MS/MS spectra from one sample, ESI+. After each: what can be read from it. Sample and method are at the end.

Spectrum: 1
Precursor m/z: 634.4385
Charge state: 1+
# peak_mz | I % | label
81.0702 | 27 | C6H9+
83.0494 | 100 | C5H7O+
85.0651 | 8 | C5H9O+
87.0443 | 28 | C4H7O2+
89.0598 | 10 | C4H9O2+
99.0442 | 13 | C5H7O2+
101.0600 | 14 | C5H9O2+
109.0650 | 9 | C7H9O+
113.0598 | 6 | C6H9O2+
115.0755 | 12 | C6H11O2+
117.0912 | 22 | C6H13O2+
127.0756 | 70 | C7H11O2+
129.0912 | 18 | C7H13O2+
133.0861 | 11 | C6H13O3+
141.0912 | 32 | C8H13O2+
159.1021 | 10 | C8H15O3+
217.1437 | 7 | C11H21O4+
617.4147 | 11 | 
Result: Ion C29H64NO13+, likely [M+NH4]+ of C29H60O13; structure open. Estimated probability 0.85. Observed at 380 s.

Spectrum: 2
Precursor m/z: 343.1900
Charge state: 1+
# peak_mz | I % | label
93.0104 | 100 | 
95.0857 | 12 | C7H11+
109.0651 | 12 | C7H9O+
115.0754 | 11 | C6H11O2+
117.0912 | 67 | C6H13O2+
119.0859 | 13 | C9H11+
121.0647 | 11 | C8H9O+
123.0803 | 13 | C8H11O+
145.1014 | 12 | C11H13+ loss of C10H14O4
151.0523 | 62 | 
173.0966 | 13 | C12H13O+ loss of C9H14O3
177.0918 | 11 | C11H13O2+ loss of C10H14O2
187.1125 | 13 | C13H15O+ loss of C8H12O3
205.0863 | 12 | C12H13O3+ loss of C9H14O
215.1065 | 12 | C14H15O2+ loss of C7H12O2
219.1009 | 11 | 
233.1163 | 11 | 
308.1568 | 11 | 
Result: Tentative composition C21H27O4+. May be an in-source fragment. Estimated probability 0.83. Observed at 381 s.

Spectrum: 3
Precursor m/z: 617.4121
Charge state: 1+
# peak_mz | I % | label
75.0446 | 9 | C3H7O2+
81.0702 | 23 | C6H9+
83.0495 | 100 | C5H7O+
85.0650 | 9 | C5H9O+
87.0443 | 23 | C4H7O2+
99.0444 | 8 | C5H7O2+
101.0600 | 13 | C5H9O2+
109.0653 | 9 | C7H9O+
111.0808 | 5 | C7H11O+
115.0755 | 12 | C6H11O2+
117.0914 | 16 | C6H13O2+
127.0757 | 60 | C7H11O2+
129.0913 | 14 | C7H13O2+
133.0863 | 6 | C6H13O3+
141.0912 | 25 | C8H13O2+
159.1018 | 11 | C8H15O3+
217.1443 | 6 | C11H21O4+
447.3438 | 8 | 
Result: Tentative composition C29H61O13+. Another ion of the same compound would help confirm this. Estimated probability 0.83. Observed at 385 s.

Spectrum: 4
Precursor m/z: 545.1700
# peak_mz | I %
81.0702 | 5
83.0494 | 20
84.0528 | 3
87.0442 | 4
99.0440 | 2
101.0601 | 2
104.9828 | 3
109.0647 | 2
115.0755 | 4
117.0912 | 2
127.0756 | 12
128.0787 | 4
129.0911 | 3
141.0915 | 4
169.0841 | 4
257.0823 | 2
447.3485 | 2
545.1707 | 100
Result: Low-mass fragments fit 141.0915 C8H13O2+, 129.0911 C7H13O2+, 127.0756 C7H11O2+, 117.0912 C6H13O2+, 115.0755 C6H11O2+, 109.0647 C7H9O+, 101.0601 C5H9O2+, 99.0440 C5H7O2+, 87.0442 C4H7O2+, 83.0494 C5H7O+, 81.0702 C6H9+. Observed at 400 s.

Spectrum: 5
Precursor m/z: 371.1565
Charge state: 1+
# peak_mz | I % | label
89.0058 | 13 | C3H5OS+
97.0650 | 5 | C6H9O+
104.9829 | 100 | 
115.0756 | 17 | C6H11O2+
117.0912 | 27 | C6H13O2+
122.9935 | 7 | 
161.0093 | 7 | 
175.1333 | 4 | C9H19O3+ loss of C6H12O3S2
179.0199 | 10 | C6H11O2S2+ loss of C9H20O4
193.1438 | 5 | C9H21O4+ loss of C6H10O2S2
353.1459 | 13 | C15H29O5S2+ loss of H2O
371.1561 | 11 | C15H31O6S2+ precursor
Result: Ion C15H31O6S2+, likely [M+H]+ of C15H30O6S2; structure open. Estimated probability 0.71. Observed at 381 s.

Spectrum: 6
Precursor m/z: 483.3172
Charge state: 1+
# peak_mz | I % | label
75.0446 | 6 | C3H7O2+
81.0702 | 16 | C6H9+
83.0494 | 100 | C5H7O+
85.0651 | 9 | C5H9O+
87.0443 | 15 | C4H7O2+
97.0650 | 9 | C6H9O+
99.0443 | 8 | C5H7O2+
101.0599 | 10 | C5H9O2+
109.0651 | 8 | C7H9O+
113.0598 | 7 | C6H9O2+
115.0756 | 12 | C6H11O2+
117.0914 | 7 | C6H13O2+
127.0756 | 32 | C7H11O2+
129.0913 | 9 | C7H13O2+
141.0911 | 21 | C8H13O2+
157.0864 | 6 | C8H13O3+
159.1020 | 6 | C8H15O3+
447.3470 | 7 | 
Result: Tentative composition C23H47O10+. Estimated probability 0.54. Observed at 385 s.

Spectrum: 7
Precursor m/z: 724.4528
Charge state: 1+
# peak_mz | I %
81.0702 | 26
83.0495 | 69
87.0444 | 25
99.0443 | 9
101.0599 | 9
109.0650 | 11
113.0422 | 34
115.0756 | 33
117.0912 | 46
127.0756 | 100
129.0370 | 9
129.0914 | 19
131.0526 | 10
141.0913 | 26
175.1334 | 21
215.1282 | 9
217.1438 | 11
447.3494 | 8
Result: Low-mass fragments fit 141.0913 C8H13O2+, 129.0914 C7H13O2+, 127.0756 C7H11O2+, 117.0912 C6H13O2+, 115.0756 C6H11O2+, 109.0650 C7H9O+, 101.0599 C5H9O2+, 99.0443 C5H7O2+, 87.0444 C4H7O2+, 83.0495 C5H7O+, 81.0702 C6H9+. Observed at 392 s.

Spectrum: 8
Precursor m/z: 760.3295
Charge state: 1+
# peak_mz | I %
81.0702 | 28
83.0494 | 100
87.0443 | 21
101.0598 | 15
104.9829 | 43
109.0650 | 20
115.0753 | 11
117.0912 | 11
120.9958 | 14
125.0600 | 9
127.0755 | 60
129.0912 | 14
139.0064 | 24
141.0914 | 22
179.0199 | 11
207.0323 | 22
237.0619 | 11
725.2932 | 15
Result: Neutral losses: H2O + NH3 to 725.2932. Low-mass fragments fit 141.0914 C8H13O2+, 129.0912 C7H13O2+, 127.0755 C7H11O2+, 125.0600 C7H9O2+, 117.0912 C6H13O2+, 115.0753 C6H11O2+, 109.0650 C7H9O+, 101.0598 C5H9O2+, 87.0443 C4H7O2+, 83.0494 C5H7O+, 81.0702 C6H9+. Observed at 379 s.

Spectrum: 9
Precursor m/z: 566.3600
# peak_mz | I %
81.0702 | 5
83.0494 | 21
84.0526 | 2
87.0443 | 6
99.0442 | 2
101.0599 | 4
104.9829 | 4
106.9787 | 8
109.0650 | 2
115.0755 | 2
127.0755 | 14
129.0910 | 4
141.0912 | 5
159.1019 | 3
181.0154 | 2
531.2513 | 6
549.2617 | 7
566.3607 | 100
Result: Low-mass fragments fit 159.1019 C8H15O3+, 141.0912 C8H13O2+, 129.0910 C7H13O2+, 127.0755 C7H11O2+, 115.0755 C6H11O2+, 109.0650 C7H9O+, 101.0599 C5H9O2+, 99.0442 C5H7O2+, 87.0443 C4H7O2+, 83.0494 C5H7O+, 81.0702 C6H9+. Observed at 399 s.

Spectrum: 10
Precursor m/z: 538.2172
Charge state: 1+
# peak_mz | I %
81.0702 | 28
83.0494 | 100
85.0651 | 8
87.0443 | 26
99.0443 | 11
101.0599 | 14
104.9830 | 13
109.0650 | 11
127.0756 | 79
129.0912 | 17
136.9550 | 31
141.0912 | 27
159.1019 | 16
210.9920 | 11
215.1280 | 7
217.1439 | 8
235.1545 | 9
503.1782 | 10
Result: Low-mass fragments fit 159.1019 C8H15O3+, 141.0912 C8H13O2+, 129.0912 C7H13O2+, 127.0756 C7H11O2+, 109.0650 C7H9O+, 101.0599 C5H9O2+, 99.0443 C5H7O2+, 87.0443 C4H7O2+, 85.0651 C5H9O+, 83.0494 C5H7O+, 81.0702 C6H9+. Observed at 397 s.

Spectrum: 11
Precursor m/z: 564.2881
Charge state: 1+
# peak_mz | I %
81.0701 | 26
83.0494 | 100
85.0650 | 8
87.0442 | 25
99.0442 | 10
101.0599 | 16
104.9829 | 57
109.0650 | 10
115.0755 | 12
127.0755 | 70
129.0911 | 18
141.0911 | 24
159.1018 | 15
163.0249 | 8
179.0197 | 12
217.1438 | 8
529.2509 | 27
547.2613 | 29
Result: Neutral losses: NH3 to 547.2613, H2O + NH3 to 529.2509. Low-mass fragments fit 159.1018 C8H15O3+, 141.0911 C8H13O2+, 129.0911 C7H13O2+, 127.0755 C7H11O2+, 115.0755 C6H11O2+, 109.0650 C7H9O+, 101.0599 C5H9O2+, 99.0442 C5H7O2+, 87.0442 C4H7O2+, 85.0650 C5H9O+, 83.0494 C5H7O+, 81.0701 C6H9+. Candidate ion formulas, none certain: C30H43N3NaO4S+ 0.44. Observed at 398 s.

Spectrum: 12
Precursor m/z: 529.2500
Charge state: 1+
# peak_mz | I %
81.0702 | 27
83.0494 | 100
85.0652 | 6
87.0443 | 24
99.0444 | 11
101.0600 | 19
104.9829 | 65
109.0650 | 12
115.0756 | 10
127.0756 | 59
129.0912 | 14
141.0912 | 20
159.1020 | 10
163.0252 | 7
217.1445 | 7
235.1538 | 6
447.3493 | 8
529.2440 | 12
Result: Low-mass fragments fit 159.1020 C8H15O3+, 141.0912 C8H13O2+, 129.0912 C7H13O2+, 127.0756 C7H11O2+, 115.0756 C6H11O2+, 109.0650 C7H9O+, 101.0600 C5H9O2+, 99.0444 C5H7O2+, 87.0443 C4H7O2+, 85.0652 C5H9O+, 83.0494 C5H7O+, 81.0702 C6H9+. Observed at 400 s.

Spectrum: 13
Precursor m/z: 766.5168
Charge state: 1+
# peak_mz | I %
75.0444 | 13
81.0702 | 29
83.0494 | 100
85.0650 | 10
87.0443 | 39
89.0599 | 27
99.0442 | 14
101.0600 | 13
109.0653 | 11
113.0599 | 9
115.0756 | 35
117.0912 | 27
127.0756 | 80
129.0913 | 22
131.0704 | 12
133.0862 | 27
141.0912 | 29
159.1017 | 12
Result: Low-mass fragments fit 159.1017 C8H15O3+, 141.0912 C8H13O2+, 133.0862 C6H13O3+, 131.0704 C6H11O3+, 129.0913 C7H13O2+, 127.0756 C7H11O2+, 117.0912 C6H13O2+, 115.0756 C6H11O2+, 113.0599 C6H9O2+, 109.0653 C7H9O+, 101.0600 C5H9O2+, 99.0442 C5H7O2+, 89.0599 C4H9O2+, 87.0443 C4H7O2+, 85.0650 C5H9O+, 83.0494 C5H7O+, 81.0702 C6H9+, 75.0444 C3H7O2+. Observed at 397 s.

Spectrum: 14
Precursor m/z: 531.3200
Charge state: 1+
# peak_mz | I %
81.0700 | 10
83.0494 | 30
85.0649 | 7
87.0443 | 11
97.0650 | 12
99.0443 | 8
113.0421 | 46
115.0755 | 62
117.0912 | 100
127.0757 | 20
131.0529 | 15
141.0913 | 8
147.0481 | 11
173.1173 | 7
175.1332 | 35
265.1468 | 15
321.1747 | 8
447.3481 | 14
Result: Low-mass fragments fit 173.1173 C9H17O3+, 141.0913 C8H13O2+, 127.0757 C7H11O2+, 117.0912 C6H13O2+, 115.0755 C6H11O2+, 99.0443 C5H7O2+, 97.0650 C6H9O+, 87.0443 C4H7O2+, 85.0649 C5H9O+, 83.0494 C5H7O+, 81.0700 C6H9+. Observed at 383 s.

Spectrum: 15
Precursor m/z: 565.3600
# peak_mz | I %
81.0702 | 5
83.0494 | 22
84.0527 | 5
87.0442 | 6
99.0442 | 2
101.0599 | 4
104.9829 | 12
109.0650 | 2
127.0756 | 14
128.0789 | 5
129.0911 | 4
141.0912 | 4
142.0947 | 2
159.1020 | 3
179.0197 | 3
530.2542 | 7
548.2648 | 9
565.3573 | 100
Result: Low-mass fragments fit 159.1020 C8H15O3+, 141.0912 C8H13O2+, 129.0911 C7H13O2+, 127.0756 C7H11O2+, 109.0650 C7H9O+, 101.0599 C5H9O2+, 99.0442 C5H7O2+, 87.0442 C4H7O2+, 83.0494 C5H7O+, 81.0702 C6H9+. Candidate ion formulas, none certain: C29H57O6S2+ 0.09. Observed at 398 s.

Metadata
Source given for the study: environmental samples
Instrument: Q Exactive
Study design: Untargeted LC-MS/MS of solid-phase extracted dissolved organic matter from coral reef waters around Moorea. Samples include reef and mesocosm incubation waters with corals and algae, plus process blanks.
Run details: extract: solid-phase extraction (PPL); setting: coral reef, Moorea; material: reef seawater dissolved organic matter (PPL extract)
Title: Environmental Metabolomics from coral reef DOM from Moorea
